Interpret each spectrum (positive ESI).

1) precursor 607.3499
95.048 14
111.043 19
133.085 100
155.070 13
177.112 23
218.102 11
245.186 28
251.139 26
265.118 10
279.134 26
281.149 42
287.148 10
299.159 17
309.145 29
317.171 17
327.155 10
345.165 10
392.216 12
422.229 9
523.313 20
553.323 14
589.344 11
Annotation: Precursor loses H2O to 589.344, 3 H2O to 553.323. Formula: undetermined. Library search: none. Retention 344 s.

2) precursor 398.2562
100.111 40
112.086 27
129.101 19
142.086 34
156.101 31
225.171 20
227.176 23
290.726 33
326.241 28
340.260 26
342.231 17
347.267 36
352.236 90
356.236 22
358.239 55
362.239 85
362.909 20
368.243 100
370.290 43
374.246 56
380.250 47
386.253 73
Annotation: Precursor loses CH2O to 368.243. Small ions: 100.111 C6H14N+. Formula: undetermined. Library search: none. Retention 371 s.

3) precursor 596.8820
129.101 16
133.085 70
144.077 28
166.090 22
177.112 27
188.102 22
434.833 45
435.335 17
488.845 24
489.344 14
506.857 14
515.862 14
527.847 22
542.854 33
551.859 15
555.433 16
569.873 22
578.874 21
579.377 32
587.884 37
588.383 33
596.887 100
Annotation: Precursor loses H2O to 578.874, HCN to 569.873, 3 H2O to 542.854, C6H10O5 to 434.833. Formula: undetermined. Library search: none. Retention 372 s.

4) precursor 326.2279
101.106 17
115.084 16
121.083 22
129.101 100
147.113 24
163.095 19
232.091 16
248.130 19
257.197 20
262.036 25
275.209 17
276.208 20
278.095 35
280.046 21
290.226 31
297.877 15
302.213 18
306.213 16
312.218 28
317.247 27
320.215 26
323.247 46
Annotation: Small ions: 121.083 C5H13O3+, 115.084 C5H11N2O+, 101.106 C5H13N2+. Formula: undetermined. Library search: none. Retention 373 s.

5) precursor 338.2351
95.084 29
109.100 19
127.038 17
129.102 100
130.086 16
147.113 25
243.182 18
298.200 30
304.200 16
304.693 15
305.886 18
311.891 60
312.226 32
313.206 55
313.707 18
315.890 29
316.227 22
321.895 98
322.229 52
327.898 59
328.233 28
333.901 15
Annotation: Formula: undetermined. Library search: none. Retention 374 s.

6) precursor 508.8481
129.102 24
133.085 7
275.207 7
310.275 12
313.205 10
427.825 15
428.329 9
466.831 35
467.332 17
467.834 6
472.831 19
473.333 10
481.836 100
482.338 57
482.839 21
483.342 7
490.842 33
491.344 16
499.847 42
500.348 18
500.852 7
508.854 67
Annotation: Precursor loses H2O to 490.842, HCN to 481.836, 2 H2O to 472.831. Formula: undetermined. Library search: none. Retention 376 s.

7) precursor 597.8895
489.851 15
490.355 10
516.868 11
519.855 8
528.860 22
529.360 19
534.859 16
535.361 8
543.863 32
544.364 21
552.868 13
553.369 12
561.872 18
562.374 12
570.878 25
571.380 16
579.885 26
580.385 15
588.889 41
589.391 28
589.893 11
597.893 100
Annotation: Precursor loses HCN to 570.878, 2 H2O to 561.872, CH3NO to 552.868, 3 H2O to 543.863. Formula: undetermined. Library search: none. Retention 391 s.

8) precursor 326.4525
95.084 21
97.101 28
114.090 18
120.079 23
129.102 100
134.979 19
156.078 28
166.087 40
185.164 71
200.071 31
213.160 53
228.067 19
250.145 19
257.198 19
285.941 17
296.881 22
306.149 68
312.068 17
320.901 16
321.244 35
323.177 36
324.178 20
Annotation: Small ions: 97.101 C7H13+. Formula: undetermined. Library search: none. Retention 392 s.

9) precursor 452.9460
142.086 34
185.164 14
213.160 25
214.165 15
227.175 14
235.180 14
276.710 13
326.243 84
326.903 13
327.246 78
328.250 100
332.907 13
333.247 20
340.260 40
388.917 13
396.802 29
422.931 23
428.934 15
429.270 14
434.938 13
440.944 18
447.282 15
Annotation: Precursor loses H2O to 434.938. Formula: undetermined. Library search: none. Retention 393 s.

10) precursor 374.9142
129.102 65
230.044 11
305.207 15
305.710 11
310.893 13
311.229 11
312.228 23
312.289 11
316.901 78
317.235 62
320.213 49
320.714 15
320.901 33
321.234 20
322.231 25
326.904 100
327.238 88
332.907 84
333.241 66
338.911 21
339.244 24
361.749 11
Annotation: Precursor loses C2H2O to 332.907. Formula: undetermined. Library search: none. Retention 393 s.

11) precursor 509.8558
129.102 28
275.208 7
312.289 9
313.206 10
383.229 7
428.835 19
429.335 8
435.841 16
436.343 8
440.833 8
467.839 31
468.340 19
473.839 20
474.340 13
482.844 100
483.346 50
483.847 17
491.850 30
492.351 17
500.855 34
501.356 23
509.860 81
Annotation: Precursor loses H2O to 491.850, HCN to 482.844, 2 H2O to 473.839. Formula: undetermined. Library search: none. Retention 397 s.

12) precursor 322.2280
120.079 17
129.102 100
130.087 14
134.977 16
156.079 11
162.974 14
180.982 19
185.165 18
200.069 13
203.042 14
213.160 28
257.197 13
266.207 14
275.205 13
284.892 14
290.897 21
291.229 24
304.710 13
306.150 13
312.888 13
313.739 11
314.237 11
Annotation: Formula: undetermined. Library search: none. Retention 397 s.

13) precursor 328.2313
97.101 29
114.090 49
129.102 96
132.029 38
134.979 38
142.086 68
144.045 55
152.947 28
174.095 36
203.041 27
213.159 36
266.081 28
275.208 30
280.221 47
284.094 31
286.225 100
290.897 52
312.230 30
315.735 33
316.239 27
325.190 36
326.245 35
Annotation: Small ions: 97.101 C7H13+. Formula: undetermined. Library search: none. Retention 402 s.

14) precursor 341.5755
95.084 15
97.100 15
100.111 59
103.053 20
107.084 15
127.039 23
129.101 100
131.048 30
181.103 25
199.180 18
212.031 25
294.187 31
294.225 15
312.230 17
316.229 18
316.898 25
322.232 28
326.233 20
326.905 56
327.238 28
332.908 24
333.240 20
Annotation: Small ions: 100.111 C6H14N+, 97.100 C7H13+. Formula: undetermined. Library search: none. Retention 410 s.

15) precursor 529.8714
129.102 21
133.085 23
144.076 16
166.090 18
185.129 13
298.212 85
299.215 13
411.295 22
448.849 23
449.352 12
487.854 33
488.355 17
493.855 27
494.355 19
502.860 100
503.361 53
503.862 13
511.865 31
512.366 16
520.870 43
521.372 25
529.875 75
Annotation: Precursor loses H2O to 511.865, HCN to 502.860, 2 H2O to 493.855. Formula: undetermined. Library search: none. Retention 412 s.

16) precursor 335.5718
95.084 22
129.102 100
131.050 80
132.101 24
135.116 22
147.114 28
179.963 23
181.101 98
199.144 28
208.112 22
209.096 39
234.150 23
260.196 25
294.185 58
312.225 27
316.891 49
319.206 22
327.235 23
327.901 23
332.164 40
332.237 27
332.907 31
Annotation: Formula: undetermined. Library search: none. Retention 412 s.

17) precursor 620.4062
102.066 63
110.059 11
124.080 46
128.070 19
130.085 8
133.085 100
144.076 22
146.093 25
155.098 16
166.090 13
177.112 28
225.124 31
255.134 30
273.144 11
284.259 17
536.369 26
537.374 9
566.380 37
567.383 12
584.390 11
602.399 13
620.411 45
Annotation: Precursor loses H2O to 602.399, 2 H2O to 584.390, 3 H2O to 566.380. Formula: undetermined. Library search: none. Retention 461 s.

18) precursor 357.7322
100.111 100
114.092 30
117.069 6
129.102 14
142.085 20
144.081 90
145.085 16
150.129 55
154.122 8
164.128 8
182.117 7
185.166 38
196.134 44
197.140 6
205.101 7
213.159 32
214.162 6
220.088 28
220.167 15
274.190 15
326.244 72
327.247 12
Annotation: Small ions: 150.129 C10H16N+, 100.111 C6H14N+. Formula: undetermined. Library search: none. Retention 468 s.

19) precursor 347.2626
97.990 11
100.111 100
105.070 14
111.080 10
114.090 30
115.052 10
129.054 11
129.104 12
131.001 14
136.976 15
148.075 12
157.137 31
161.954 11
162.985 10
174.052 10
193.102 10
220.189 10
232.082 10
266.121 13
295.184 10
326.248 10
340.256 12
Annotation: Small ions: 100.111 C6H14N+. Formula: undetermined. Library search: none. Retention 537 s.

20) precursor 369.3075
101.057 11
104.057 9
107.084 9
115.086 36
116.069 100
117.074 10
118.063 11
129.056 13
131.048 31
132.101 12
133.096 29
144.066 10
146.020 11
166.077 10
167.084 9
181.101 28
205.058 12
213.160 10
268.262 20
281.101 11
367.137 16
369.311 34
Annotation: Fragment formulas: 133.096 C5H13N2O2+, 131.048 C9H7O+, 116.069 C5H10NO2+, 115.086 C5H11N2O+. Tentative composition C21H41N2O3+. (p = 0.75). Retention 565 s.

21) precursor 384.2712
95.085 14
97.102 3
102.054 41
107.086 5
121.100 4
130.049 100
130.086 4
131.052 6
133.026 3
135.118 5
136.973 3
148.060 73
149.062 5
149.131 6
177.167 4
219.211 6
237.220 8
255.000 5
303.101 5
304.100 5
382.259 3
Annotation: Main product ions: 148.060 C5H10NO4+, 130.049 C5H8NO3+, 102.054 C4H8NO2+. A weak lead: FA 16:1 amide of glutamic acid, C21H37NO5, [M+H]+. (p = 0.58). Retention 650 s.

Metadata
Organism or sample type: Photorhabdus or Xenorhabdus
Acquired on: impact
Preparation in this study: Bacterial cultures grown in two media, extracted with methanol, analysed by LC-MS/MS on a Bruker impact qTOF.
Extract: methanol
Material: bacterial culture extract
Method: Bruker impact qTOF LC-MS/MS
Study: PhotoXeno Thai screen
